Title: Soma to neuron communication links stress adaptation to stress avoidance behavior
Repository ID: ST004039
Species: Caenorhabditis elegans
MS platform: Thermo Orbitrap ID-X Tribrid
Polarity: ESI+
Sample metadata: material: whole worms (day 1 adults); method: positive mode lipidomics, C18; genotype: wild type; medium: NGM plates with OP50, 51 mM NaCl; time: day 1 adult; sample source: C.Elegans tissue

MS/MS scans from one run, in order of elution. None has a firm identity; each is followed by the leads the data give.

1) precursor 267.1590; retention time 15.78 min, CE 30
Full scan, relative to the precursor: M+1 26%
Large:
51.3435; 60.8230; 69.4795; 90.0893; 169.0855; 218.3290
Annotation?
Ion formula probably C15H23O4+. A better scan would help confirm this. Much of the strong signal is not assigned to this ion.

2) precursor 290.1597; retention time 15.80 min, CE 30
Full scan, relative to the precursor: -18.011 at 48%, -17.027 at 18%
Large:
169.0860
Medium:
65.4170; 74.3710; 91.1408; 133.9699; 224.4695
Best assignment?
The ion is C13H24NO6+. A better scan would help confirm this.

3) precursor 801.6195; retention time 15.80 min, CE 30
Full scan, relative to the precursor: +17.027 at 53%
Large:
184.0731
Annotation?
Tentatively CCCCCC=CCC=CCCCCCCCC(=O)OC(COC(=O)CCCCCCCCCCCCCCCCCCC)COP(=O)(O)OCCN(C)C or a related isomer (C45H86NO8P, [M+H]+). The selected precursor is its M+1 isotope peak.

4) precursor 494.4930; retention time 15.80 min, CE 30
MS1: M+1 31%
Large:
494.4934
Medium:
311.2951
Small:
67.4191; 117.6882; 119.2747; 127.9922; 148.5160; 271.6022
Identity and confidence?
Ion formula probably C32H64NO2+. A better scan would help confirm this.

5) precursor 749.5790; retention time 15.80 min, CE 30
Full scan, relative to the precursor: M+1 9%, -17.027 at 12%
Large:
608.5601 [C38H74NO4+]
Medium:
95.0854 [C7H11+]; 606.5516; 607.5567
Small:
81.0697 [C6H9+]; 83.0856 [C6H11+]; 96.0887; 97.1010 [C7H13+]; 109.1014 [C8H13+]; 111.1166 [C8H15+]; 123.1165 [C9H15+]; 184.0734 [C5H15NO4P+]; 608.4363
Best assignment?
Ion formula probably C40H82N2O8P+. Another ion of the same compound would help confirm this.

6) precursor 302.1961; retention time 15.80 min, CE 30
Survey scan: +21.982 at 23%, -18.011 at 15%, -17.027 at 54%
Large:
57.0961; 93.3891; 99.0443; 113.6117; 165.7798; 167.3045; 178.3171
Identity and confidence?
The ion is C15H28NO5+. A better scan would help confirm this. Much of the strong signal is not assigned to this ion.

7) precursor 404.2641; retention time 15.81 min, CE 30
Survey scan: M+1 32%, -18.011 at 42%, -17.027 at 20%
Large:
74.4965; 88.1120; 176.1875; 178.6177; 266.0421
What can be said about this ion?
Ion formula probably C20H38NO7+. A better scan would help confirm this. Much of the strong signal is not assigned to this ion.

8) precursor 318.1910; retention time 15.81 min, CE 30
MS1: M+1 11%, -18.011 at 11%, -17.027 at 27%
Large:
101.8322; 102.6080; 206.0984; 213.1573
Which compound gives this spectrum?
Ion formula probably C15H28NO6+. A better scan would help confirm this. Much of the strong signal is not assigned to this ion.

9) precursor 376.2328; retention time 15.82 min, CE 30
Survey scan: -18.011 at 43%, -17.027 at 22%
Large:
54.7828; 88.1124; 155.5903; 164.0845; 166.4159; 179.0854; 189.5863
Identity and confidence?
Ion formula probably C18H34NO7+. A better scan would help confirm this. Much of the strong signal is not assigned to this ion.

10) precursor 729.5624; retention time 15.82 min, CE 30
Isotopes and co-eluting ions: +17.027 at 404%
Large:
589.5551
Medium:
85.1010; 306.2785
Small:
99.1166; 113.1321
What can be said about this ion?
Ion formula probably C41H79NO7P+. The selected precursor is its M+1 isotope peak.

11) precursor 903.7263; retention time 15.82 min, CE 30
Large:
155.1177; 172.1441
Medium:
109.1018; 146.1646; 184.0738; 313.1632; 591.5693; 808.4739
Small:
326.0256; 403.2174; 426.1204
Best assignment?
Small ions: 172.1441 C8H18N3O+, 155.1177 C8H15N2O+, 146.1646 C7H20N3+. The spectrum may be mixed.

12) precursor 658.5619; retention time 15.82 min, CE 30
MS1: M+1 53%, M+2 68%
Large:
89.0594; 133.0858
Medium:
87.0442 [C4H7O2+]; 111.0438 [C6H7O2+]; 115.0860; 177.1105; 253.0297; 436.9906; 486.8065
Identity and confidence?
C38H76NO7+; most likely C38H72O7 as [M+NH4]+. No structure assigned. A better scan would help confirm this.
Possible structures for C38H72O7 [M+NH4]+ (probability): 5% CCCCCCCCCCCCCCCC(=O)OCC(OC(=O)CCCCCCCCCCCCCCC)C1OCC(O)C1O (in silico); 4% CCCCCCCCCCCCCCCC(=O)OC(CO)C1OCC(O)C1OC(=O)CCCCCCCCCCCCCCC; 3% CC(C)CCCCCCCCCCCCC(=O)OC(CO)C1OCC(O)C1OC(=O)CCCCCCCCCCCCC(C)C; 88% something else

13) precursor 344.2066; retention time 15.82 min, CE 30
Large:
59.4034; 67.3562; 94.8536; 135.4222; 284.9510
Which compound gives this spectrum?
Ion formula probably C17H30NO6+. Another ion of the same compound would help confirm this. Much of the strong signal is not assigned to this ion. The spectrum may be mixed.

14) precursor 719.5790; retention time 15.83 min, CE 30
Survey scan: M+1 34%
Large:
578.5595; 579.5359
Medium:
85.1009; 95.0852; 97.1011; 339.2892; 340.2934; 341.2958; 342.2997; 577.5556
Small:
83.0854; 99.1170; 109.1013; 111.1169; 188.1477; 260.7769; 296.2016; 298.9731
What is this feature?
Ion formula probably C40H81NO7P+. The selected precursor is its M+1 isotope peak.

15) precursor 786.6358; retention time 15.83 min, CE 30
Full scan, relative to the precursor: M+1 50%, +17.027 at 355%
Large:
184.0732 [C5H15NO4P+]
Annotation?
Ion formula probably C45H89NO7P+.

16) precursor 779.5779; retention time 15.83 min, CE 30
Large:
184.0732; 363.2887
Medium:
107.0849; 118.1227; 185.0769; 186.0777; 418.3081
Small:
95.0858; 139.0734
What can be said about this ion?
Ion formula probably C45H81NO7P+. The spectrum may be mixed.

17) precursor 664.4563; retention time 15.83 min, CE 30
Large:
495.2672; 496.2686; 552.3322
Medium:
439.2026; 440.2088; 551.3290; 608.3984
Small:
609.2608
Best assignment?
The ion is C42H64O4P+. The selected precursor is its M+1 isotope peak. The spectrum may be mixed.

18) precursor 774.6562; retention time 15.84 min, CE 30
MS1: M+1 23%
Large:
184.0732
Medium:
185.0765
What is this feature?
[M+H]+ of SM 39:1;O2, C44H89N2O6P. The selected precursor is its M+1 isotope peak.

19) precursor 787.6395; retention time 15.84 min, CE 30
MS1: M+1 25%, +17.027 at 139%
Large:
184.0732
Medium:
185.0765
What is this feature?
Ion formula probably C45H89NO7P+.
